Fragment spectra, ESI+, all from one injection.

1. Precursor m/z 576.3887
over 20%: 576.388 [C33H54NO7+ (precursor)]. up to 20%: 253.194 [C19H25+]; 558.376 [C33H52NO6+ (loss of H2O)]; 574.380; 157.100; 271.207 [C19H27O+]; 114.093; 254.197; 559.371; 145.103; 109.101 [C8H13+]; 147.118 [C11H15+]; 149.134 [C11H17+]; 234.995; 251.181 [C19H23+]; 211.153.
Interpretation: [M+H]+ of C33H53NO7; a weak lead is 3beta-{O-glucopyranosyloxy}-22alphaN-spirosol-5-ene, CC1CCC2(NC1)OC1CC3C4CC=C5CC(OC6OC(CO)C(O)C(O)C6O)CCC5(C)C4CCC3(C)C1C2C or something close to it. Confidence 0.51. tR 3.3 min.
Possible structures for C33H53NO7 [M+H]+ (probability): 3beta-{O-glucopyranosyloxy}-22alphaN-spirosol-5-ene, CC1CCC2(NC1)OC1CC3C4CC=C5CC(OC6OC(CO)C(O)C(O)C6O)CCC5(C)C4CCC3(C)C1C2C, p=0.51; none of these, p=0.49

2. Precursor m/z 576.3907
over 20%: 576.391 [C33H54NO7+ (precursor)]. up to 20%: 253.196 [C19H25+]; 558.380 [C33H52NO6+ (loss of H2O)]; 254.199; 157.101 [C12H13+]; 271.206 [C19H27O+]; 559.380; 114.091 [C6H12NO+]; 433.258 [C25H37O6+]; 126.128 [C8H16N+]; 147.117 [C11H15+]; 159.117 [C12H15+]; 396.326 [C27H42NO+]; 121.102 [C9H13+]; 133.102 [C10H13+]; 124.113 [C8H14N+]; 272.208; 109.101 [C8H13+]; 414.337 [C27H44NO2+]; 197.132 [C15H17+]; 255.207.
Interpretation: [M+H]+ of C33H53NO7; a weak lead is 3beta-{O-glucopyranosyloxy}-22alphaN-spirosol-5-ene, CC1CCC2(NC1)OC1CC3C4CC=C5CC(OC6OC(CO)C(O)C(O)C6O)CCC5(C)C4CCC3(C)C1C2C or something close to it. Likely class: Steroids and steroid derivatives. Confidence 0.57. tR 3.4 min.
Possible structures for C33H53NO7 [M+H]+ (probability): 3beta-{O-glucopyranosyloxy}-22alphaN-spirosol-5-ene, CC1CCC2(NC1)OC1CC3C4CC=C5CC(OC6OC(CO)C(O)C(O)C6O)CCC5(C)C4CCC3(C)C1C2C, p=0.57; none of these, p=0.43

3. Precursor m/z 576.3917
over 20%: 576.392 [C33H54NO7+ (precursor)]. up to 20%: 253.196 [C19H25+]; 558.380 [C33H52NO6+ (loss of H2O)]; 271.206 [C19H27O+]; 157.102 [C12H13+]; 254.198; 559.382; 114.092 [C6H12NO+]; 147.117 [C11H15+]; 126.128 [C8H16N+]; 433.259 [C25H37O6+]; 159.116 [C12H15+]; 133.101 [C10H13+]; 107.086 [C8H11+]; 109.102 [C8H13+]; 145.050 [C6H9O4+]; 171.117 [C13H15+]; 414.336 [C27H44NO2+]; 396.326 [C27H42NO+]; 145.101 [C11H13+]; 131.086 [C10H11+]; 124.112 [C8H14N+]; 197.131 [C15H17+]; 173.130; 272.209; 97.030 [C5H5O2+]; 379.300 [C27H39O+]; 121.102 [C9H13+].
Interpretation: [M+H]+ of C33H53NO7; a weak lead is 3beta-{O-glucopyranosyloxy}-22alphaN-spirosol-5-ene, CC1CCC2(NC1)OC1CC3C4CC=C5CC(OC6OC(CO)C(O)C(O)C6O)CCC5(C)C4CCC3(C)C1C2C or something close to it. Confidence 0.51. tR 3.4 min.
Possible structures for C33H53NO7 [M+H]+ (probability): 3beta-{O-glucopyranosyloxy}-22alphaN-spirosol-5-ene, CC1CCC2(NC1)OC1CC3C4CC=C5CC(OC6OC(CO)C(O)C(O)C6O)CCC5(C)C4CCC3(C)C1C2C, p=0.51; none of these, p=0.49

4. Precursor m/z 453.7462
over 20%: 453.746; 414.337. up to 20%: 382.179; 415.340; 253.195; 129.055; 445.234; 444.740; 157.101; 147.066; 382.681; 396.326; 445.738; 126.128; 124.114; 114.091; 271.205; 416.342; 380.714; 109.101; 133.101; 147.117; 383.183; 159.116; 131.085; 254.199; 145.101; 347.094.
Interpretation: Low-mass fragments fit 157.101 C12H13+, 147.117 C11H15+, 126.128 C8H16N+, 109.101 C8H13+. tR 3.4 min.

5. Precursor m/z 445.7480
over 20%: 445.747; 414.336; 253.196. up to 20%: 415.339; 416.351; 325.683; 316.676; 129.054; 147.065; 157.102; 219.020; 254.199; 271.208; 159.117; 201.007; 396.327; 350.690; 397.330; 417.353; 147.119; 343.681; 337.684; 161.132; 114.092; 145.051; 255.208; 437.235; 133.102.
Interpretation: Low-mass fragments fit 159.117 C12H15+, 157.102 C12H13+, 133.102 C10H13+, 114.092 C6H12NO+. tR 3.5 min.

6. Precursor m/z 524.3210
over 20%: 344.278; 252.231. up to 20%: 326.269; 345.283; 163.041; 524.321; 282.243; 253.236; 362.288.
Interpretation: Formula candidates: C25H50NO8S+ (score 0.09, explains 93%). tR 3.9 min.

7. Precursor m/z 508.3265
over 20%: 344.279 [C19H38NO4+]; 252.233 [C16H30NO+]; 326.269 [C19H36NO3+]; 147.044 [C9H7O2+]. up to 20%: 508.325 [C28H46NO7+ (precursor)]; 345.284; 165.054 [C9H9O3+]; 327.273; 270.242 [C16H32NO2+]; 135.116 [C10H15+]; 253.237; 308.259 [C19H34NO2+]; 121.104; 362.287 [C26H36N+]; 223.205; 282.240.
Interpretation: Tentative composition C28H46NO7+. Confidence 0.78. tR 4.1 min.

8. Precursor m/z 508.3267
over 20%: 344.280 [C19H38NO4+]; 252.232 [C16H30NO+]; 345.285. up to 20%: 508.326 [C28H46NO7+ (precursor)]; 147.044 [C9H7O2+]; 326.271 [C19H36NO3+]; 327.266 [C23H35O+]; 165.054 [C9H9O3+]; 253.238; 161.133 [C12H17+]; 271.248; 135.116 [C10H15+]; 270.240; 282.247; 95.082; 346.283; 148.048; 362.292.
Interpretation: Tentative composition C28H46NO7+. Confidence 0.78. tR 4.1 min.

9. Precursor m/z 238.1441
over 20%: 178.123 [C11H16NO+ (loss of C2H4O2)]; 238.144 [C13H20NO3+ (precursor)]. up to 20%: 179.126; 136.112 [C9H14N+]; 148.075 [C9H10NO+ (loss of C4H10O2)]; 109.066 [C7H9O+]; 137.096.
Interpretation: Ion C13H20NO3+, likely [M+H]+ of C13H19NO3; structure open. Confidence 0.86. tR 4.3 min.

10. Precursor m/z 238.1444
over 20%: 178.123 [C11H16NO+ (loss of C2H4O2)]; 238.143 [C13H20NO3+ (precursor)]. up to 20%: 136.113 [C9H14N+]; 179.126; 150.127 [C10H16N+ (loss of C3H4O3)]; 109.066; 148.076 [C9H10NO+ (loss of C4H10O2)].
Interpretation: Ion C13H20NO3+, likely [M+H]+ of C13H19NO3; structure open. Confidence 0.86. tR 4.3 min.

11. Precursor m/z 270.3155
over 20%: 270.315 [C18H40N+ (precursor)]. up to 20%: 158.190 [C10H24N+]; 156.175 [C10H22N+]; 159.193.
Interpretation: Likely Dimethyldioctylammonium, CCCCCCCC[N+](C)(C)CCCCCCCC (C18H40N, [M]+). Confidence 0.83. tR 5.4 min.
Possible structures for C18H40N [M]+ (probability): Dimethyldioctylammonium, CCCCCCCC[N+](C)(C)CCCCCCCC, p=0.83; none of these, p=0.17

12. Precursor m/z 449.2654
over 20%: 337.274 [C21H37O3+]; 338.276. up to 20%: 169.027; 113.000 [CH6O4P+]; 187.036 [C4H12O6P+]; 263.235; 105.071; 133.103; 339.279; 161.132 [C12H17+]; 147.115; 109.098.
Interpretation: [M+H]+ of C22H41O7P; a weak lead is CCCCCC=CCC=CCCCCCCCC(=O)OCC(O)COP(=O)(O)OC or something close to it. Likely class: Glycerophospholipids. Confidence 0.60. tR 6.2 min.
Possible structures for C22H41O7P [M+H]+ (probability): CCCCCC=CCC=CCCCCCCCC(=O)OCC(O)COP(=O)(O)OC, p=0.60; CCCCCC=CCC=CCCCCCCCC(=O)OC(CO)COP(=O)(O)OC (in silico), p=0.04; none of these, p=0.36

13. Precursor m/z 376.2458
over 20%: 376.246 [C20H35NNaO4+ (precursor)]. up to 20%: 316.225 [C18H31NNaO2+ (loss of C2H4O2)]; 264.120 [C12H19NNaO4+]; 136.109 [C7H15NNa+]; 204.102 [C12H14NO2+]; 164.106 [C10H14NO+]; 155.109.
Interpretation: Ion C20H35NNaO4+, likely [M+Na]+ of C20H35NO4; structure open. Confidence 0.72. tR 6.8 min.

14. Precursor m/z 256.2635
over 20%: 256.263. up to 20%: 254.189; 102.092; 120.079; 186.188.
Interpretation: Tentative composition C16H34NO+. tR 7.1 min.

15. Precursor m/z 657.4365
over 20%: 267.123 [C14H19O5+]; 323.186 [C18H27O5+]; 415.175 [C23H27O7+]; 324.188. up to 20%: 163.112 [C11H15O+]; 471.238 [C27H35O7+]; 219.174 [C15H23O+]; 527.301 [C31H43O7+]; 268.126; 433.183 [C23H29O8+]; 149.061 [C9H9O2+]; 416.177; 528.303; 379.248 [C22H35O5+]; 220.179; 107.050 [C7H7O+]; 472.241; 489.248 [C27H37O8+]; 161.082 [C7H13O4+]; 583.360 [C35H51O7+ (loss of C4H10O)]; 434.192; 325.191; 150.063; 285.136.
Interpretation: [M+H]+ of C39H60O8; best candidate, uncertain: CC(C)(C)c1cc(CCC(=O)OCC(CO)(CO)COC(=O)CCc2cc(C(C)(C)C)c(O)c(C(C)(C)C)c2)cc(C(C)(C)C)c1O. Likely class: Benzene and substituted derivatives. Confidence 0.65. tR 7.3 min.
Possible structures for C39H60O8 [M+H]+ (probability): CC(C)(C)c1cc(CCC(=O)OCC(CO)(CO)COC(=O)CCc2cc(C(C)(C)C)c(O)c(C(C)(C)C)c2)cc(C(C)(C)C)c1O, p=0.65; CC(C)(C)c1cc(CCC(=O)OCC(C)(COC(=O)CCc2cc(C(C)(C)C)c(O)c(C(C)(C)C)c2)C(O)O)cc(C(C)(C)C)c1O, p=0.07; none of these, p=0.28

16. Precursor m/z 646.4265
over 20%: 646.429 [C35H61NNaO8+ (precursor)]. up to 20%: 234.150 [C14H20NO2+]; 586.406 [C33H57NNaO6+ (loss of C2H4O2)]; 534.303 [C27H45NNaO8+]; 280.152; 474.284 [C25H41NNaO6+]; 362.159 [C17H25NNaO6+]; 262.147; 281.159 [C12H25O7+]; 216.100 [C11H15NNaO2+]; 587.416; 207.135 [C11H20NaO2+]; 414.265 [C23H37NNaO4+]; 644.409; 241.107 [C12H17O5+]; 235.158; 391.210; 588.411.
Interpretation: Tentative composition C35H61NNaO8+. A better scan would help confirm this. Confidence 0.73. tR 8.3 min.

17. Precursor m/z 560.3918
over 20%: 560.391 [C31H55NNaO6+ (precursor)]; 448.266 [C23H39NNaO6+]. up to 20%: 449.270; 236.126 [C11H19NNaO3+]; 558.375; 336.141 [C15H23NNaO6+]; 500.369 [C29H51NNaO4+ (loss of C2H4O2)]; 181.122 [C11H17O2+]; 208.131; 179.070 [C10H11O3+]; 388.246 [C21H35NNaO4+]; 197.081 [C10H13O4+]; 450.274; 276.122; 318.131 [C15H21NNaO5+]; 199.092 [C8H16NaO4+]; 446.250 [C23H37NNaO6+]; 182.125; 175.080; 447.255; 121.026 [C5H6NaO2+]; 153.089 [C7H14NaO2+]; 386.222.
Interpretation: Ion C31H55NNaO6+, likely [M+Na]+ of C31H55NO6; structure open. A better scan would help confirm this. Confidence 0.77. tR 8.3 min.

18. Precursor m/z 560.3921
over 20%: 560.391 [C31H55NNaO6+ (precursor)]; 448.265 [C23H39NNaO6+]. up to 20%: 558.374; 446.249 [C23H37NNaO6+]; 236.127; 181.123 [C11H17O2+]; 336.141 [C15H23NNaO6+]; 388.243 [C21H35NNaO4+]; 449.267; 500.370 [C29H51NNaO4+ (loss of C2H4O2)]; 276.126; 199.096 [C10H15O4+]; 334.122; 153.092; 237.131; 208.136; 501.374; 135.081 [C9H11O+]; 181.086 [C10H13O3+]; 498.356; 207.136 [C11H20NaO2+]; 197.082 [C10H13O4+]; 318.133 [C15H21NNaO5+]; 389.248; 447.255; 234.110; 221.084.
Interpretation: Ion C31H55NNaO6+, likely [M+Na]+ of C31H55NO6; structure open. A better scan would help confirm this. Confidence 0.78. tR 8.3 min.

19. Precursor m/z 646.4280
over 20%: 646.427 [C35H61NNaO8+ (precursor)]; 644.409; 586.405 [C33H57NNaO6+ (loss of C2H4O2)]; 280.155 [C15H22NO4+]. up to 20%: 223.097 [C12H15O4+]; 262.143; 278.137; 474.283 [C25H41NNaO6+]; 234.150 [C14H20NO2+]; 472.264 [C25H39NNaO6+]; 532.285 [C27H43NNaO8+]; 534.299; 535.308; 391.211; 205.085; 587.407; 260.128 [C15H18NO3+]; 475.284; 584.393; 585.385; 232.131 [C12H19NNaO2+]; 589.374.
Interpretation: Ion C35H61NNaO8+, likely [M+Na]+ of C35H61NO8; structure open. A better scan would help confirm this. Confidence 0.71. tR 8.3 min.

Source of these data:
Organism or sample type: Solanum umbelliferum
MS platform: maXis
Preparation in this study: Tissue extracted in 2:2:1 ethyl acetate:methanol:water with bead beating, dried, resuspended in 9:1 methanol:water; C18 Kinetex UHPLC, water/acetonitrile formic acid gradient, Bruker maXis QTOF ESI positive DDA.
Study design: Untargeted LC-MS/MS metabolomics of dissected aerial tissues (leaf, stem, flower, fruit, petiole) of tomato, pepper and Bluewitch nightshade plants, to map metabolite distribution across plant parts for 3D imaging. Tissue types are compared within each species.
Run details: material: stem; method: maXis QTOF, C18, positive mode
Study: 3D Nightshade MaXis
MassIVE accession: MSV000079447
